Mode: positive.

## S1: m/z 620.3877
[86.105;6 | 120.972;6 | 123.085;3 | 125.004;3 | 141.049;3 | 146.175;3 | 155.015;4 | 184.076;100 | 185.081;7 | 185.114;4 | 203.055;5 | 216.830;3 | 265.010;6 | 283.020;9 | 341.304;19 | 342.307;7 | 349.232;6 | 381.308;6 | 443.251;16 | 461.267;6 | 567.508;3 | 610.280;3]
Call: Likely formula C31H58NO9P ([M+H]+, ion C31H59NO9P+). This scan alone may not settle the call. Estimated probability 0.71. Retention time: 7.3 min.
Annotated peaks: 184.076 C12H10NO+ | 203.055 C8H11O6+ | 265.010 C8H10O8P+ | 283.020 C8H12O9P+ | 341.304 C21H41O3+ | 461.267 C23H42O7P+

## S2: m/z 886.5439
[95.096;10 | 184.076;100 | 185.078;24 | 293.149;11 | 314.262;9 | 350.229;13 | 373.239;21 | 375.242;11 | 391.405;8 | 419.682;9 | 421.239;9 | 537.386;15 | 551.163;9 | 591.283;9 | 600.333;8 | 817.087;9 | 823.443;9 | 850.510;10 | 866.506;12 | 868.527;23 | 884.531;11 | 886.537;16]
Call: Ion formula probably C46H81NO13P+. Estimated probability 0.65. Retention time: 7.4 min.
Annotated peaks: 184.076 C12H10NO+ | 375.242 C22H33NO4+• | 600.333 C30H51NO9P+
Candidates for C46H80NO13P [M+H]+, with the chance of each: 4% CCCCCC(O)C=CC1OC(O)CC(O)C1CC=CCCCC(=O)OC(COC(=O)CCCCCCCCc1oc(CCC)c(C)c1C)COP(=O)([O-])OCC[N+](C)(C)C | 4% CCCCCC(O)C=CC1OC(O)CC(O)C1CC=CCCCC(=O)OCC(COP(=O)([O-])OCC[N+](C)(C)C)OC(=O)CCCCCCCCc1oc(CCC)c(C)c1C | 3% CCCCCC(O)C=CC1C(O)CC(O)C1CC(=O)CCCCC(=O)OCC(COP(=O)([O-])OCC[N+](C)(C)C)OC(=O)CCCCCCCCc1oc(CCC)c(C)c1C | 89% something else

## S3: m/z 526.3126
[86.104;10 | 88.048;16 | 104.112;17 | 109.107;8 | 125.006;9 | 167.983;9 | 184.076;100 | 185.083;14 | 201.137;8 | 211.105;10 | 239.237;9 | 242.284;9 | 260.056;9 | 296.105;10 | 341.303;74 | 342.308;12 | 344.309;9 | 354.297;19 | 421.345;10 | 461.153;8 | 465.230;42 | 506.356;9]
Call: Ion formula probably C24H49NO9P+. Class: Glycerophospholipids. Estimated probability 0.57. Retention time: 7.4 min.
Annotated peaks: 184.076 C12H10NO+ | 185.083 C12H11NO+• | 239.237 C16H31O+ | 242.284 C16H36N+ | 341.303 C21H41O3+

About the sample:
Organism or sample type: Mus musculus
MS platform: maXis
This injection: method: extraction ethanol-water (9:1); C18 positive ESI; health: healthy; sex: female; genotype: germ free; extract: ethanol-water (9:1)
Project: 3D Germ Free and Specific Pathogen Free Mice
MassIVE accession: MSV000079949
